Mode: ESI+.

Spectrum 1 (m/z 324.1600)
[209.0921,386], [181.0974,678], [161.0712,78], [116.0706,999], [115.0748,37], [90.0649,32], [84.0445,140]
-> By mass alone: 116.0706 C5H10NO2+, 84.0445 C4H6NO+. RT = 0.8 min

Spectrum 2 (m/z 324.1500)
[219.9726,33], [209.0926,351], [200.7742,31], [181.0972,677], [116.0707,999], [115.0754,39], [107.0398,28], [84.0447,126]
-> By mass alone: 116.0707 C5H10NO2+, 84.0447 C4H6NO+. RT = 0.8 min

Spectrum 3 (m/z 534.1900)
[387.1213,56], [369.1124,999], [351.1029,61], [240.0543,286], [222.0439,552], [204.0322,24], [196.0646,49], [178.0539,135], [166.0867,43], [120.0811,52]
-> Ranked ion formulas (unconfirmed): C25H32N3O8S+ 0.14. By mass alone: 120.0811 C8H10N+. RT = 0.6 min

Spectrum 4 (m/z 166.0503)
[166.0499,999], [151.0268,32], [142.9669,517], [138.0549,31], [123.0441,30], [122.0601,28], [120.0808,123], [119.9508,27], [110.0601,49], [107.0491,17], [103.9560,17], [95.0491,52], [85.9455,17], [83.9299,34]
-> The ion is C8H8NO3+. RT = 0.5 min

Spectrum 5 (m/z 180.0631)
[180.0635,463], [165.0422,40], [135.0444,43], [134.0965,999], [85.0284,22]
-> The ion is C7H11NNaO3+. Another ion of the same compound would help confirm this. Some main peaks are unassigned, so the spectrum may be mixed. RT = 0.6 min

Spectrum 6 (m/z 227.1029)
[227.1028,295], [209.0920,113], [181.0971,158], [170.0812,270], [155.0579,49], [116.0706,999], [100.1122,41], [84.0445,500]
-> Tentatively PyroGlu-Pro, O=C1CCC(C(=O)N2CCCC2C(=O)O)N1 or a related isomer (C10H14N2O4, [M+H]+). RT = 0.6 min.
Possible structures for C10H14N2O4 [M+H]+ (probability): 0.52 PyroGlu-Pro, O=C1CCC(C(=O)N2CCCC2C(=O)O)N1 | 0.05 CC1=NC(C(=O)N2CCCC2C(=O)O)CO1 | 0.03 Cyclo(Pro-Glu), O=C(O)CCC1NC(=O)C2CCCN2C1=O | 0.40 something else
Peak formulas, by exact mass: 84.0445 C4H6NO+ (loss of C6H9NO3) | 116.0706 C5H10NO2+ (loss of C5H5NO2) | 170.0812 C8H12NO3+ (loss of C2H3NO) | 181.0971 C9H13N2O2+ (loss of CH2O2) | 209.0920 C10H13N2O3+ (loss of H2O) | 227.1028 precursor

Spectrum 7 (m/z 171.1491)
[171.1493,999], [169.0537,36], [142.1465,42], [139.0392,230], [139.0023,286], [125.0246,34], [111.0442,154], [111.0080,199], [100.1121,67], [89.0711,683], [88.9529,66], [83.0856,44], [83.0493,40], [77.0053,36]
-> C9H19N2O+; most likely C9H18N2O as [M+H]+. No structure assigned. RT = 0.7 min

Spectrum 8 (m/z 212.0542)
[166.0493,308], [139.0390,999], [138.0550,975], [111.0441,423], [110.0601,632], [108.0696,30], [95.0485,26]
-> Likely DIMBOA, COc1ccc2c(c1)OC(O)C(=O)N2O (C9H9NO5, [M+H]+). RT = 0.7 min.
Possible structures for C9H9NO5 [M+H]+ (probability): 0.74 DIMBOA, COc1ccc2c(c1)OC(O)C(=O)N2O | 0.03 2,5-dihydroxy-7-methoxy-4H-1,4-benzoxazin-3-one, COc1cc(O)c2c(c1)OC(O)C(=O)N2 | 0.23 something else
Peak formulas, by exact mass: 110.0601 C6H8NO+ (loss of C3H2O4) | 111.0441 C6H7O2+ (loss of C3H3NO3) | 138.0550 C7H8NO2+ (loss of C2H2O3) | 139.0390 C7H7O3+ (loss of C2H3NO2) | 166.0493 C8H8NO3+ (loss of CH2O2)

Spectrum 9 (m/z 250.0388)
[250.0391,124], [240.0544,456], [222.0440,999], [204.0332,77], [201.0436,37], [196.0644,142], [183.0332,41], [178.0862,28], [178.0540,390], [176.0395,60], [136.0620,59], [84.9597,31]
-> Probably not a sample metabolite as such: calcium adduct ion, CaC10H12NO4+. RT = 0.6 min

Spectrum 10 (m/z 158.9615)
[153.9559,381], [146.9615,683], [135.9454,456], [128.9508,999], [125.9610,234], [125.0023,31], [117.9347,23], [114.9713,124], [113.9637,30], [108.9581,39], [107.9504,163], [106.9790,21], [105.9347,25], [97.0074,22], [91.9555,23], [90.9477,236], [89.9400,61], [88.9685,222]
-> Reads as inorganic or metal-containing ion. RT = 0.9 min

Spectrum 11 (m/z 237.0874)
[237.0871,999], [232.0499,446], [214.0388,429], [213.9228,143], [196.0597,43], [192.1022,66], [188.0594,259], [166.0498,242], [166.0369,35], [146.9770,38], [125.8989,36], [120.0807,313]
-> The ion is C11H13N2O4+. A better scan would help confirm this. RT = 0.7 min

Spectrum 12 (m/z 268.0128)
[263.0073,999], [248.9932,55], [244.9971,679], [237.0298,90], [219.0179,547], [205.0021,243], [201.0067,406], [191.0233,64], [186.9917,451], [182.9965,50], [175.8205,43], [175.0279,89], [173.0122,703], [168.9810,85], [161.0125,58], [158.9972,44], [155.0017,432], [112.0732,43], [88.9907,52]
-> Reads as metal adduct ion. RT = 0.7 min

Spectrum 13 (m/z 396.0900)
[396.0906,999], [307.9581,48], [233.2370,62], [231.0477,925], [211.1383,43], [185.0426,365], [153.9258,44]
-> [M+Na]+ of C15H19NO10; probably DIMBOA + O-Hex, COc1ccc2c(c1)OC(OC1OC(CO)C(O)C(O)C1O)C(=O)N2O or a near isomer. A better scan would help confirm this. RT = 0.6 min.
Possible structures for C15H19NO10 [M+Na]+ (probability): 0.80 DIMBOA + O-Hex, COc1ccc2c(c1)OC(OC1OC(CO)C(O)C(O)C1O)C(=O)N2O | 0.20 something else
Peak formulas, by exact mass: 185.0426 C6H10NaO5+ | 231.0477 C7H12NaO7+ (loss of C8H7NO3) | 396.0906 precursor

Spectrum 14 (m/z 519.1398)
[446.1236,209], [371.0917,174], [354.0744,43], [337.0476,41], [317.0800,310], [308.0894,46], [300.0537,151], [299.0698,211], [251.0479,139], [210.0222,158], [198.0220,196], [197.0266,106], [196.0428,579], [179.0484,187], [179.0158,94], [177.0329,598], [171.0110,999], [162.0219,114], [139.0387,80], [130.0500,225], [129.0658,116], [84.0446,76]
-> C19H27N4O11S+; most likely C19H26N4O11S as [M+H]+. No structure assigned. RT = 0.6 min.
Peak formulas, by exact mass: 84.0446 C4H6NO+ | 129.0658 C5H9N2O2+ | 130.0500 C5H8NO3+ | 139.0387 C7H7O3+ | 162.0219 C5H8NO3S+ | 171.0110 C7H7O3S+ | 179.0158 C9H7O2S+ | 196.0428 C9H10NO2S+ | 197.0266 C9H9O3S+ | 198.0220 C8H8NO3S+ | 210.0222 C9H8NO3S+ | 299.0698 C12H15N2O5S+ | 300.0537 C12H14NO6S+ | 317.0800 C12H17N2O6S+ | 337.0476 C14H13N2O6S+ (loss of C5H14N2O5) | 354.0744 C14H16N3O6S+ (loss of C5H11NO5) | 371.0917 C15H19N2O7S+ (loss of C4H8N2O4) | 446.1236 C17H24N3O9S+ (loss of C2H3NO2)

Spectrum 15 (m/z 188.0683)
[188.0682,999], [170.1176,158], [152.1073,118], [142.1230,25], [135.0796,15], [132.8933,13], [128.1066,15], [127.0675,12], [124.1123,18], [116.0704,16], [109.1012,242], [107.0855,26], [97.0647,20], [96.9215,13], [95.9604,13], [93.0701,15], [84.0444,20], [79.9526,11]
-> The ion is C9H11NNaO2+. Another ion of the same compound would help confirm this. RT = 0.6 min

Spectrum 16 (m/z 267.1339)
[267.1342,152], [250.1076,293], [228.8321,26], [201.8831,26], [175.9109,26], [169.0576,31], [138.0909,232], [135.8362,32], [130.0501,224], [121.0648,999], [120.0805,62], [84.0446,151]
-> Likely gamma-glutamyltyramine, NC(CCC(=O)NCCc1ccc(O)cc1)C(=O)O (C13H18N2O4, [M+H]+). RT = 0.8 min.
Possible structures for C13H18N2O4 [M+H]+ (probability): 0.71 gamma-glutamyltyramine, NC(CCC(=O)NCCc1ccc(O)cc1)C(=O)O | 0.03 NC(=O)CCC(NCCc1ccc(O)cc1)C(=O)O | 0.26 something else
Peak formulas, by exact mass: 84.0446 C4H6NO+ (loss of C9H13NO3) | 120.0805 C8H10N+ (loss of C5H9NO4) | 121.0648 C8H9O+ (piece *CCc1ccc(O)cc1) | 130.0501 C5H8NO3+ (piece *C(=O)CCC(N)C(=O)O) | 138.0909 C8H12NO+ (piece *NCCc1ccc(O)cc1) | 250.1076 C13H16NO4+ (loss of NH3) | 267.1342 precursor

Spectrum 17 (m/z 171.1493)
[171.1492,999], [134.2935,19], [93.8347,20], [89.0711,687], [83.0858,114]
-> C9H19N2O+; most likely C9H18N2O as [M+H]+. No structure assigned. RT = 0.4 min.
Possible structures for C9H18N2O [M+H]+ (probability): 0.04 2-amino-N-cyclohexylpropanamide, CC(N)C(=O)NC1CCCCC1 | 0.04 2-(methylamino)-N-(1-methylcyclopentyl)acetamide, CNCC(=O)NC1(C)CCCC1 | 0.04 1-Cyclohexyl-3-ethylurea, CCNC(=O)NC1CCCCC1 | 0.88 something else
Peak formulas, by exact mass: 83.0858 C6H11+ (loss of C3H8N2O) | 89.0711 C3H9N2O+ (loss of C6H10) | 171.1492 precursor

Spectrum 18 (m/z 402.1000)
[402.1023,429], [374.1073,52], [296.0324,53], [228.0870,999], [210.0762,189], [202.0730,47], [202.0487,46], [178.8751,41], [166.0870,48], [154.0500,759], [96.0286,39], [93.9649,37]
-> Ranked ion formulas (unconfirmed): C12H24N3O8S2+ 0.11. By mass alone: 154.0500 C7H8NO3+. RT = 0.7 min

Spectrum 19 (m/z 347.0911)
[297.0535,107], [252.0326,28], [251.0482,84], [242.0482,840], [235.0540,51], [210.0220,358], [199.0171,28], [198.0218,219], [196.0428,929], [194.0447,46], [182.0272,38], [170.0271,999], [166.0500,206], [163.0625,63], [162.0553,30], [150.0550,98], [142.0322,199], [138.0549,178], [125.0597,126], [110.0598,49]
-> C13H19N2O7S+; most likely C13H18N2O7S as [M+H]+. No structure assigned. RT = 0.6 min.
Peak formulas, by exact mass: 110.0598 C6H8NO+ | 125.0597 C7H9O2+ | 138.0549 C7H8NO2+ | 142.0322 C6H8NOS+ | 150.0550 C8H8NO2+ (loss of C5H11NO5S) | 166.0500 C8H8NO3+ (loss of C5H11NO4S) | 170.0271 C7H8NO2S+ (loss of C6H11NO5) | 194.0447 C9H8NO4+ (loss of C4H11NO3S) | 196.0428 C9H10NO2S+ (loss of C4H9NO5) | 198.0218 C8H8NO3S+ (loss of C5H11NO4) | 210.0220 C9H8NO3S+ (loss of C4H11NO4) | 235.0540 C11H11N2O2S+ (loss of C2H8O5) | 242.0482 C10H12NO4S+ (loss of C3H7NO3) | 251.0482 C11H11N2O3S+ (loss of C2H8O4) | 297.0535 C12H13N2O5S+ (loss of CH6O2)

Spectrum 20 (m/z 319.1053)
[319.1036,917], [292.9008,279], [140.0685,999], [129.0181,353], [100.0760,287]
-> Ion formula probably C14H20KN2O4+. Another ion of the same compound would help confirm this. RT = 0.7 min

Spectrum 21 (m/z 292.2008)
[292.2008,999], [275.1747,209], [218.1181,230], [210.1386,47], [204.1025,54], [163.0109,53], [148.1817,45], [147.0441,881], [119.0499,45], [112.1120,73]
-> Tentatively p-Coumaroyl spermidine, NCCCNCCCCNC(=O)C=Cc1ccc(O)cc1 (C16H25N3O2, [M+H]+). Class: Benzene and substituted derivatives. RT = 0.7 min.
Possible structures for C16H25N3O2 [M+H]+ (probability): 0.68 p-Coumaroyl spermidine, NCCCNCCCCNC(=O)C=Cc1ccc(O)cc1 | 0.32 something else
Peak formulas, by exact mass: 112.1120 C7H14N+ (loss of C9H12N2O2) | 119.0499 C8H7O+ (loss of C8H19N3O) | 147.0441 C9H7O2+ (loss of C7H19N3) | 204.1025 C12H14NO2+ (loss of C4H12N2) | 218.1181 C13H16NO2+ (loss of C3H10N2) | 275.1747 C16H23N2O2+ (loss of NH3) | 292.2008 precursor

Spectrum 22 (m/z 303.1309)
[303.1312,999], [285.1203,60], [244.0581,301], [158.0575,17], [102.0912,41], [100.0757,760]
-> Ion formula probably C14H20N2NaO4+. A better scan would help confirm this. RT = 0.8 min.
Peak formulas, by exact mass: 100.0757 C5H10NO+ | 102.0912 C5H12NO+ | 244.0581 C11H11NNaO4+ (loss of C3H9N) | 285.1203 C14H18N2NaO3+ (loss of H2O) | 303.1312 precursor

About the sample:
Sample origin: Zea mays
MS platform: Q-Exactive
Preparation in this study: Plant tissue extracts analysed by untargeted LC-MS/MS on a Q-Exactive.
Treatment: uninoculated control
Material: root
Time: time point T2
Project: Corn Time Laps II
